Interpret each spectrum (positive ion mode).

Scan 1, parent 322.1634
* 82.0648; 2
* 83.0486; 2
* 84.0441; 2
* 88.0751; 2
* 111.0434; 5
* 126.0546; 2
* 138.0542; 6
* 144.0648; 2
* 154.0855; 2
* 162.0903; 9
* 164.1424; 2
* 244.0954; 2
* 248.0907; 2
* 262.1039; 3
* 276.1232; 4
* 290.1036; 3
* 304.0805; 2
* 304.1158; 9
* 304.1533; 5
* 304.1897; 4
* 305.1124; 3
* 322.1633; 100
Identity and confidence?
Ion formula probably C17H24NO5+. Retention time: 3.0 min.
Peak assignments: 322.1633 C17H24NO5+ precursor | 304.1533 C17H22NO4+ (H2O lost) | 248.0907 C13H14NO4+ (C4H10O lost) | 244.0954 C14H14NO3+ (C3H10O2 lost) | 164.1424 C11H18N+ | 162.0903 C10H12NO+ | 154.0855 C8H12NO2+ | 144.0648 C6H10NO3+ | 138.0542 C7H8NO2+ | 126.0546 C6H8NO2+ | 111.0434 C6H7O2+ | 88.0751 C4H10NO+ | 84.0441 C4H6NO+ | 83.0486 C5H7O+ | 82.0648 C5H8N+

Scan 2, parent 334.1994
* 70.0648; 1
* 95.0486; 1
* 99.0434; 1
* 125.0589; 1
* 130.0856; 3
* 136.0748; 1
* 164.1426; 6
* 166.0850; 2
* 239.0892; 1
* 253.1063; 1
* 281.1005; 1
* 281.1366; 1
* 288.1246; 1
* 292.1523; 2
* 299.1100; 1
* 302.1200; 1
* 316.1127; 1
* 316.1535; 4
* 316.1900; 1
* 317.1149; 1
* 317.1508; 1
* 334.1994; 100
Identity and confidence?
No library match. Formula: undetermined. Neutral losses: H2O to 316.1900, C3H6 to 292.1523. By mass alone: 164.1426 C11H18N+, 136.0748 C8H10NO+, 130.0856 C6H12NO2+, 125.0589 C7H9O2+, 99.0434 C5H7O2+, 95.0486 C6H7O+, 70.0648 C4H8N+. Possible markers: 70.0648 (proline immonium). Retention time: 3.1 min.

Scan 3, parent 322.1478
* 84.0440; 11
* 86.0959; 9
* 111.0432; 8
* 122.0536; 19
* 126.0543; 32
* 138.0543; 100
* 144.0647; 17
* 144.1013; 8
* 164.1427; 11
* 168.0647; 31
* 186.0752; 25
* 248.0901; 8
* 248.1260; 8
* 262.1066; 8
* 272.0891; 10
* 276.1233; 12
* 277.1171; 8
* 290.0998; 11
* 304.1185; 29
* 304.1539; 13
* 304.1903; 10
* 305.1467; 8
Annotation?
Likely formula C13H23NO8 ([M+H]+, ion C13H24NO8+). Retention time: 3.1 min.
Peak assignments: 186.0752 C8H12NO4+ | 168.0647 C8H10NO3+ | 164.1427 C11H18N+ | 144.1013 C7H14NO2+ | 144.0647 C6H10NO3+ | 138.0543 C7H8NO2+ | 126.0543 C6H8NO2+ | 111.0432 C6H7O2+ | 86.0959 C5H12N+ | 84.0440 C4H6NO+

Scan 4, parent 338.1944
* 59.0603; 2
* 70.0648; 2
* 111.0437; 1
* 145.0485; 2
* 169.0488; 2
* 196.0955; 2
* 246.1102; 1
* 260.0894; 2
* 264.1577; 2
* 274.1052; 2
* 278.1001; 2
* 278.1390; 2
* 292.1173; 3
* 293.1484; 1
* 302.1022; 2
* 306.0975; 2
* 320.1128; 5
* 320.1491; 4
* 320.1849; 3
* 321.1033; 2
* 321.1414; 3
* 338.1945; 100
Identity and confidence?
Ion formula probably C18H28NO5+. Another ion of the same compound would help confirm this. Retention time: 3.1 min.

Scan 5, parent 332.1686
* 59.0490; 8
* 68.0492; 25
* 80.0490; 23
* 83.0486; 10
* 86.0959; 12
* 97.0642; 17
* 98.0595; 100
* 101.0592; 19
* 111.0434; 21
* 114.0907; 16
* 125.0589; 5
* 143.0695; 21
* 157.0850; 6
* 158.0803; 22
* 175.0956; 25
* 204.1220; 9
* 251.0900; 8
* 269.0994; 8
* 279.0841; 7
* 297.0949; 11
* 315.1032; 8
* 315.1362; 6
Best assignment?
Likely formula C15H25NO7 ([M+H]+, ion C15H26NO7+). Retention time: 2.7 min.
Peak assignments: 251.0900 C13H15O5+ (C2H11NO2 lost) | 204.1220 C9H18NO4+ | 175.0956 C8H15O4+ | 158.0803 C7H12NO3+ | 157.0850 C8H13O3+ | 143.0695 C7H11O3+ | 125.0589 C7H9O2+ | 114.0907 C6H12NO+ | 111.0434 C6H7O2+ | 101.0592 C5H9O2+ | 98.0595 C5H8NO+ | 97.0642 C6H9O+ | 86.0959 C5H12N+ | 83.0486 C5H7O+ | 80.0490 C5H6N+ | 68.0492 C4H6N+ | 59.0490 C3H7O+

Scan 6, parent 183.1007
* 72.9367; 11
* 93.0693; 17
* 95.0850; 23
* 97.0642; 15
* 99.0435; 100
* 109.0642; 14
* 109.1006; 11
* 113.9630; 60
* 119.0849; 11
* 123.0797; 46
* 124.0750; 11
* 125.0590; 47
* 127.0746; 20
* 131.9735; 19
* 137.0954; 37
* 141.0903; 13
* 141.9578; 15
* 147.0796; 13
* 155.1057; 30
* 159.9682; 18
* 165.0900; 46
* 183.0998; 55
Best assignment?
Likely formula C10H14O3 ([M+H]+, ion C10H15O3+). Retention time: 2.9 min.
Peak assignments: 183.0998 C10H15O3+ precursor | 165.0900 C10H13O2+ (H2O lost) | 155.1057 C9H15O2+ (CO lost) | 147.0796 C10H11O+ (2 H2O lost) | 141.0903 C8H13O2+ (C2H2O lost) | 137.0954 C9H13O+ (CH2O2 lost) | 127.0746 C7H11O2+ (C3H4O lost) | 125.0590 C7H9O2+ (C3H6O lost) | 123.0797 C8H11O+ (C2H4O2 lost) | 119.0849 C9H11+ (CH2O2 + H2O lost) | 109.1006 C8H13+ (C2H2O3 lost) | 109.0642 C7H9O+ (C3H6O2 lost) | 99.0435 C5H7O2+ (C5H8O lost) | 97.0642 C6H9O+ (C4H6O2 lost) | 95.0850 C7H11+ (C3H4O3 lost) | 93.0693 C7H9+ (C3H6O3 lost)

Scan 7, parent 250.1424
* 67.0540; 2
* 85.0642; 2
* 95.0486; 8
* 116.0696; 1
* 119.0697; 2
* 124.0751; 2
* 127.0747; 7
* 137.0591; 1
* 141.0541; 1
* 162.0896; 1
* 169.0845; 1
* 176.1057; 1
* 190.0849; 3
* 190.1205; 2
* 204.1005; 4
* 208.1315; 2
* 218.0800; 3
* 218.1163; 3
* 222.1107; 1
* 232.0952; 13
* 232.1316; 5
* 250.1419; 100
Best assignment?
The ion is C14H20NO3+. Retention time: 3.0 min.
Peak assignments: 250.1419 C14H20NO3+ precursor | 232.1316 C14H18NO2+ (H2O lost) | 222.1107 C12H16NO3+ (C2H4 lost) | 218.1163 C13H16NO2+ (CH4O lost) | 208.1315 C12H18NO2+ (C2H2O lost) | 204.1005 C12H14NO2+ (C2H6O lost) | 190.0849 C11H12NO2+ (C3H8O lost) | 176.1057 C11H14NO+ (C3H6O2 lost) | 169.0845 C9H13O3+ (C5H7N lost) | 162.0896 C10H12NO+ (C4H8O2 lost) | 141.0541 C7H9O3+ | 137.0591 C8H9O2+ | 127.0747 C7H11O2+ | 124.0751 C7H10NO+ | 119.0697 C5H11O3+ | 116.0696 C5H10NO2+ | 95.0486 C6H7O+ | 85.0642 C5H9O+ | 67.0540 C5H7+

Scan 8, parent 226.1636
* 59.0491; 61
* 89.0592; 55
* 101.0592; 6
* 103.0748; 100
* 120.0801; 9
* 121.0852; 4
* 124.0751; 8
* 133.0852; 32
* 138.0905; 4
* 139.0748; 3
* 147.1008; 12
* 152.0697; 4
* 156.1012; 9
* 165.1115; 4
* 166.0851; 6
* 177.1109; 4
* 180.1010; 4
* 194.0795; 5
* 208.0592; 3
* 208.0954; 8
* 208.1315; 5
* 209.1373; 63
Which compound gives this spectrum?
Tentatively COCCOCCOCCOCCO (C9H20O5, [M+NH4]+). Likely class: Organooxygen compounds. Retention time: 2.8 min.
Chance of each structure for C9H20O5 [M+NH4]+: 68% COCCOCCOCCOCCO | 32% not listed
Peak assignments: 209.1373 C9H21O5+ (NH3 lost) | 165.1115 C7H17O4+ (C2H7NO lost) | 156.1012 C8H14NO2+ (CH10O3 lost) | 147.1008 C7H15O3+ (C2H9NO2 lost) | 133.0852 C6H13O3+ (C3H11NO2 lost) | 103.0748 C5H11O2+ | 101.0592 C5H9O2+ | 89.0592 C4H9O2+ | 59.0491 C3H7O+

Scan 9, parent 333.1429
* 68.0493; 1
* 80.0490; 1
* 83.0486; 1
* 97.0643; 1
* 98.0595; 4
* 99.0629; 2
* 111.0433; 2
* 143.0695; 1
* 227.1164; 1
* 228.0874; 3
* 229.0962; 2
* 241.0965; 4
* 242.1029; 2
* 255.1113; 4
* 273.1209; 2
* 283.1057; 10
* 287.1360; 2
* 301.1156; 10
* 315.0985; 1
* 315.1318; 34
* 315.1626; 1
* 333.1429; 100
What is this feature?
Likely formula C17H20N2O5 ([M+H]+, ion C17H21N2O5+). Retention time: 2.7 min.
Peak assignments: 333.1429 C17H21N2O5+ precursor | 315.1318 C17H19N2O4+ (H2O lost) | 283.1057 C16H15N2O3+ (CH6O2 lost) | 273.1209 C15H17N2O3+ (C2H4O2 lost) | 255.1113 C15H15N2O2+ (C2H6O3 lost) | 241.0965 C14H13N2O2+ (C3H8O3 lost) | 229.0962 C13H13N2O2+ | 111.0433 C6H7O2+ | 98.0595 C5H8NO+ | 83.0486 C5H7O+

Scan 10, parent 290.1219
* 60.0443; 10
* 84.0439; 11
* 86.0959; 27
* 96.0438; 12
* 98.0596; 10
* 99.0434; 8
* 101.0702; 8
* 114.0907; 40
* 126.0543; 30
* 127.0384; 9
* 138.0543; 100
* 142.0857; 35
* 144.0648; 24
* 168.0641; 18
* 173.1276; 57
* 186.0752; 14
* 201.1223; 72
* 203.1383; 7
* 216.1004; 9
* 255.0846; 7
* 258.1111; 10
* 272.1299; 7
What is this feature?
The ion is C12H20NO7+. Likely class: Organooxygen compounds. This scan alone may not settle the call. Retention time: 2.6 min.
Chance of each structure for C12H19NO7 [M+H]+: 12% C=C(C)C(=O)OC1OC(CO)C(O)C(O)C1NC(C)=O | 4% CC(=O)N(C(=O)C1CC1)C1C(O)OC(CO)C(O)C1O (in silico) | 3% C=C(C)C(=O)OCC1OC(O)C(NC(C)=O)C(O)C1O | 81% not listed
Peak assignments: 255.0846 C12H15O6+ (H2O + NH3 lost) | 186.0752 C8H12NO4+ | 168.0641 C8H10NO3+ | 144.0648 C6H10NO3+ | 142.0857 C7H12NO2+ | 138.0543 C7H8NO2+ | 127.0384 C6H7O3+ | 126.0543 C6H8NO2+ | 114.0907 C6H12NO+ | 99.0434 C5H7O2+ | 98.0596 C5H8NO+ | 96.0438 C5H6NO+ | 86.0959 C5H12N+ | 84.0439 C4H6NO+ | 60.0443 C2H6NO+

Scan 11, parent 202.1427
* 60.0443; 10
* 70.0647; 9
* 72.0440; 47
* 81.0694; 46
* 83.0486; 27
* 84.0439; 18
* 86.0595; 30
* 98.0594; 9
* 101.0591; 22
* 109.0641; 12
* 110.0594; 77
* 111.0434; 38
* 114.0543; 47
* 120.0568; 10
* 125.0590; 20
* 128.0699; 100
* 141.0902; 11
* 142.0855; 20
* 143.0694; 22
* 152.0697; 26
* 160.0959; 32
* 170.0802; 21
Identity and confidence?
Likely formula C10H19NO3 ([M+H]+, ion C10H20NO3+). Retention time: 2.6 min.
Peak assignments: 160.0959 C7H14NO3+ (C3H6 lost) | 143.0694 C7H11O3+ (C3H9N lost) | 142.0855 C7H12NO2+ (C3H8O lost) | 141.0902 C8H13O2+ (C2H7NO lost) | 128.0699 C6H10NO2+ (C4H10O lost) | 125.0590 C7H9O2+ (C3H11NO lost) | 114.0543 C5H8NO2+ (C5H12O lost) | 111.0434 C6H7O2+ (C4H13NO lost) | 110.0594 C6H8NO+ (C4H12O2 lost) | 109.0641 C7H9O+ (C3H11NO2 lost) | 101.0591 C5H9O2+ | 98.0594 C5H8NO+ | 86.0595 C4H8NO+ | 84.0439 C4H6NO+ | 83.0486 C5H7O+ | 81.0694 C6H9+ | 72.0440 C3H6NO+ | 70.0647 C4H8N+ | 60.0443 C2H6NO+

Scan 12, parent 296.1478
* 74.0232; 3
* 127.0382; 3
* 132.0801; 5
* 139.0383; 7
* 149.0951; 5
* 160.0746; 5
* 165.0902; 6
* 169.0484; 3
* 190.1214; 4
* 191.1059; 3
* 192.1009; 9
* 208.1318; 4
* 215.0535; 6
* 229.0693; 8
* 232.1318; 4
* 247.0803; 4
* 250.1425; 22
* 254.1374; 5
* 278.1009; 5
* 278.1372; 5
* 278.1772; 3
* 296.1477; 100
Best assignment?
Likely formula C15H21NO5 ([M+H]+, ion C15H22NO5+). Retention time: 3.1 min.
Peak assignments: 296.1477 C15H22NO5+ precursor | 278.1372 C15H20NO4+ (H2O lost) | 254.1374 C13H20NO4+ (C2H2O lost) | 250.1425 C14H20NO3+ (CH2O2 lost) | 232.1318 C14H18NO2+ (CH2O2 + H2O lost) | 208.1318 C12H18NO2+ (C3H4O3 lost) | 192.1009 C11H14NO2+ | 191.1059 C12H15O2+ | 190.1214 C12H16NO+ | 169.0484 C8H9O4+ | 165.0902 C10H13O2+ | 160.0746 C10H10NO+ | 149.0951 C10H13O+ | 139.0383 C7H7O3+ | 132.0801 C9H10N+ | 127.0382 C6H7O3+ | 74.0232 C2H4NO2+

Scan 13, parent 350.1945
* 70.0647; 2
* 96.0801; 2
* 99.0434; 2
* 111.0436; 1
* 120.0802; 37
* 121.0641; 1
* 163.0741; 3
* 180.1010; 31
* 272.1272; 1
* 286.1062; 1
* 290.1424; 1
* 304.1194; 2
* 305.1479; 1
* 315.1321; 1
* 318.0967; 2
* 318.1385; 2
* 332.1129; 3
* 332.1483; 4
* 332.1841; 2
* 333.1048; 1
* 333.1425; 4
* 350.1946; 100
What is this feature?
Likely formula C19H27NO5 ([M+H]+, ion C19H28NO5+). Likely class: Carboxylic acids and derivatives. Retention time: 3.0 min.
Chance of each structure for C19H27NO5 [M+H]+: 7% O=C(O)CCCCCCCCC(=O)NC(Cc1ccccc1)C(=O)O (in silico) | 5% COC(=O)C(Cc1ccccc1)NC(=O)CCCCCCCC(=O)O (in silico) | 88% not listed
Peak assignments: 350.1946 C19H28NO5+ precursor | 332.1841 C19H26NO4+ (H2O lost) | 180.1010 C10H14NO2+ | 163.0741 C10H11O2+ | 120.0802 C8H10N+ | 99.0434 C5H7O2+ | 96.0801 C6H10N+ | 70.0647 C4H8N+

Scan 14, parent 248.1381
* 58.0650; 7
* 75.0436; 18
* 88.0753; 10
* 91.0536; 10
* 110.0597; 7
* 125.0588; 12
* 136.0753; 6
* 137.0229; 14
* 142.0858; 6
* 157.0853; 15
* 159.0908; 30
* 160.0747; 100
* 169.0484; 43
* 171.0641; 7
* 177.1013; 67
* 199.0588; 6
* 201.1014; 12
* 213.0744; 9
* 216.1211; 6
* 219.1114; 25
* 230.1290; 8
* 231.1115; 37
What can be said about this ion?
Tentatively 3-amino-N-[2-(5-hydroxy-1H-indol-3-yl)ethyl]propanamide, NCCC(=O)NCCc1c[nH]c2ccc(O)cc12 or a related isomer (C13H17N3O2, [M+H]+). Likely class: Indoles and derivatives. Retention time: 2.7 min.
Chance of each structure for C13H17N3O2 [M+H]+: 18% 3-amino-N-[2-(5-hydroxy-1H-indol-3-yl)ethyl]propanamide, NCCC(=O)NCCc1c[nH]c2ccc(O)cc12 | 82% not listed
Peak assignments: 231.1115 C13H15N2O2+ (NH3 lost) | 219.1114 C12H15N2O2+ (CH3N lost) | 201.1014 C12H13N2O+ (CH5NO lost) | 177.1013 C10H13N2O+ (C3H5NO lost) | 160.0747 C10H10NO+ (C3H8N2O lost) | 159.0908 C10H11N2+ (C3H7NO2 lost) | 142.0858 C7H12NO2+ | 136.0753 C8H10NO+ | 125.0588 C7H9O2+ | 110.0597 C6H8NO+ | 91.0536 C7H7+ | 88.0753 C4H10NO+ | 75.0436 C3H7O2+ | 58.0650 C3H8N+

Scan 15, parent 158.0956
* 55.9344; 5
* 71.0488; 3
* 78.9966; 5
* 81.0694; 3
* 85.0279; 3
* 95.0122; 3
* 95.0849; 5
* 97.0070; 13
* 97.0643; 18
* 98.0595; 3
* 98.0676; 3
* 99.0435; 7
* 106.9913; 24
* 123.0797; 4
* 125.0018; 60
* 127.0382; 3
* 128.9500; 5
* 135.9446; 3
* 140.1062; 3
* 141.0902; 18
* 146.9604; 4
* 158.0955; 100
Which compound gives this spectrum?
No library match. Formula: undetermined. Retention time: 2.9 min.

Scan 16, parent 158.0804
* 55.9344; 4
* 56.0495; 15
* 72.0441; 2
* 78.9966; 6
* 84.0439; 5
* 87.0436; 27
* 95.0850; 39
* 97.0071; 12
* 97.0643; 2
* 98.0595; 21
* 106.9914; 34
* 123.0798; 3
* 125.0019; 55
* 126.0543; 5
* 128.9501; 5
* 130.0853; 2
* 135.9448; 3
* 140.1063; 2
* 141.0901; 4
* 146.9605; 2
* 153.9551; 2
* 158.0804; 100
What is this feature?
The ion is C7H12NO3+. May be an in-source fragment. Retention time: 3.0 min.

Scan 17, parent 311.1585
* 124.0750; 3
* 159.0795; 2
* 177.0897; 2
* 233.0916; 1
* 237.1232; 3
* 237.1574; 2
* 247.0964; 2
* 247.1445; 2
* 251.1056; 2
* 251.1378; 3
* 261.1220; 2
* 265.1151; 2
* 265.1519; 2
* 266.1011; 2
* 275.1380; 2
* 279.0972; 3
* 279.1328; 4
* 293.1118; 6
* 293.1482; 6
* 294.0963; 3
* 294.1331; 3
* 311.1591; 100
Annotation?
Ion formula probably C15H23N2O5+. Retention time: 3.0 min.
Peak assignments: 311.1591 C15H23N2O5+ precursor | 293.1482 C15H21N2O4+ (H2O lost) | 279.1328 C14H19N2O4+ (CH4O lost) | 275.1380 C15H19N2O3+ (2 H2O lost) | 266.1011 C13H16NO5+ (C2H7N lost) | 261.1220 C14H17N2O3+ (CH6O2 lost) | 251.1378 C13H19N2O3+ (C2H4O2 lost) | 233.0916 C12H13N2O3+ (C3H10O2 lost) | 177.0897 C11H13O2+ | 159.0795 C11H11O+ | 124.0750 C7H10NO+

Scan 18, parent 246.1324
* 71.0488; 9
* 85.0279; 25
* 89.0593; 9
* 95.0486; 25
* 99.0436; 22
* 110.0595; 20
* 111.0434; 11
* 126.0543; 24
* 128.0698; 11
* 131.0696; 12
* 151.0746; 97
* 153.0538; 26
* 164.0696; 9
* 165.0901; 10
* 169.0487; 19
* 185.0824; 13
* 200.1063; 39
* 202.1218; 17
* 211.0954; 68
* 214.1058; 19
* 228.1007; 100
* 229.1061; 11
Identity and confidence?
The ion is C11H20NO5+. Retention time: 3.1 min.
Peak assignments: 214.1058 C10H16NO4+ (CH4O lost) | 211.0954 C11H15O4+ (H2O + NH3 lost) | 169.0487 C8H9O4+ (C3H11NO lost) | 165.0901 C10H13O2+ (CH7NO3 lost) | 164.0696 C9H10NO2+ (C2H10O3 lost) | 153.0538 C8H9O3+ (C3H11NO2 lost) | 151.0746 C9H11O2+ (C2H9NO3 lost) | 131.0696 C6H11O3+ | 111.0434 C6H7O2+ | 99.0436 C5H7O2+ | 95.0486 C6H7O+ | 89.0593 C4H9O2+ | 85.0279 C4H5O2+ | 71.0488 C4H7O+

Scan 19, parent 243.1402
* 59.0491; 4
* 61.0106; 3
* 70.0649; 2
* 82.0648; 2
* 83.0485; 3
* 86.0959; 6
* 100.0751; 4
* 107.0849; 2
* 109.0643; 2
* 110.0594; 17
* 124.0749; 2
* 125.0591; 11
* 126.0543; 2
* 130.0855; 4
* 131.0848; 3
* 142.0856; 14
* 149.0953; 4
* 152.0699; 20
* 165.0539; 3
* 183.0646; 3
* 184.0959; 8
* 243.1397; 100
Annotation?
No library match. Formula: undetermined. By mass alone: 130.0855 C6H12NO2+, 125.0591 C7H9O2+, 109.0643 C7H9O+, 107.0849 C8H11+, 100.0751 C5H10NO+, 83.0485 C5H7O+, 59.0491 C3H7O+. Retention time: 2.9 min.

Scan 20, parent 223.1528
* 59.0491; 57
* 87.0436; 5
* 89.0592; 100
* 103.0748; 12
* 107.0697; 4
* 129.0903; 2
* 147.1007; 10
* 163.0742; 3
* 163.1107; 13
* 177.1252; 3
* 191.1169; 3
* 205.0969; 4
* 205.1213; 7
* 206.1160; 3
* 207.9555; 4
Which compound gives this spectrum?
Likely Tetraglyme, COCCOCCOCCOCCOC or a close isomer (C10H22O5, [M+H]+). Likely class: Organooxygen compounds. Retention time: 3.1 min.
Chance of each structure for C10H22O5 [M+H]+: 38% Tetraglyme, COCCOCCOCCOCCOC | 4% CC(O)COC(C)COCCOCCO (in silico) | 58% not listed
Peak assignments: 147.1007 C7H15O3+ (C3H8O2 lost) | 103.0748 C5H11O2+ | 89.0592 C4H9O2+ | 87.0436 C4H7O2+ | 59.0491 C3H7O+

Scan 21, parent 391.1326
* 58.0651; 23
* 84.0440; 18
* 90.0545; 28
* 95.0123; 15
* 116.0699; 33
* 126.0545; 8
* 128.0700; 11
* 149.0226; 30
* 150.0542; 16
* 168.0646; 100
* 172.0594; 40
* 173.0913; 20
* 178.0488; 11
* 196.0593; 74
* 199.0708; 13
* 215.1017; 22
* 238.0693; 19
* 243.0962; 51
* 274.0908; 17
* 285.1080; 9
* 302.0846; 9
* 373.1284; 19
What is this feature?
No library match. Formula candidates: C15H23N2O10+ (96% of fragment height). Top candidate: [M+H]+ of C15H22N2O10. If C15H23N2O10+: main product ions: 302.0846 C12H16NO8+, 274.0908 C11H16NO7+, 243.0962 C10H15N2O5+, 238.0693 C11H12NO5+, 215.1017 C9H15N2O4+, 199.0708 C8H11N2O4+, 196.0593 C9H10NO4+, 178.0488 C9H8NO3+, 173.0913 C7H13N2O3+, 172.0594 C7H10NO4+, 168.0646 C8H10NO3+, 150.0542 C8H8NO2+, 149.0226 C8H5O3+, 128.0700 C6H10NO2+, 126.0545 C6H8NO2+, 116.0699 C5H10NO2+, 95.0123 C5H3O2+, 90.0545 C3H8NO2+, 84.0440 C4H6NO+, 58.0651 C3H8N+. Neutral losses: C6H8O6 to 215.1017. Retention time: 3.0 min.

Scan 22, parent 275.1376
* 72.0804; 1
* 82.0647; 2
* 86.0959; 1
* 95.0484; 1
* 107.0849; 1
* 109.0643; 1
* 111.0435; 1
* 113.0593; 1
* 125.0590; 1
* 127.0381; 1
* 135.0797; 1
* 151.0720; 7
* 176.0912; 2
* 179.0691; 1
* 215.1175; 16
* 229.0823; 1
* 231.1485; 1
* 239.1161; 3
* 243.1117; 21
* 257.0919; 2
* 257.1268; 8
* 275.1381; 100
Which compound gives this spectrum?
Ion formula probably C15H19N2O3+. Retention time: 3.1 min.
Peak assignments: 275.1381 C15H19N2O3+ precursor | 257.1268 C15H17N2O2+ (H2O lost) | 243.1117 C14H15N2O2+ (CH4O lost) | 239.1161 C15H15N2O+ (2 H2O lost) | 231.1485 C14H19N2O+ (CO2 lost) | 215.1175 C13H15N2O+ (C2H4O2 lost) | 179.0691 C10H11O3+ (C5H8N2 lost) | 135.0797 C9H11O+ | 127.0381 C6H7O3+ | 125.0590 C7H9O2+ | 113.0593 C6H9O2+ | 111.0435 C6H7O2+ | 109.0643 C7H9O+ | 107.0849 C8H11+ | 95.0484 C6H7O+ | 86.0959 C5H12N+ | 82.0647 C5H8N+ | 72.0804 C4H10N+

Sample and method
Listed for the study as a whole: environmental samples, Synechococcus
Instrument: Q Exactive Plus
Preparation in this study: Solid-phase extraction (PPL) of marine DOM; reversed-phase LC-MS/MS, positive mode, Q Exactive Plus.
This injection: method: positive mode MS2, Q Exactive Plus; material: marine dissolved organic matter mixed with algal extract
Study: DOM Inter-Laboratory-LCMS-2021-Lab030
MassIVE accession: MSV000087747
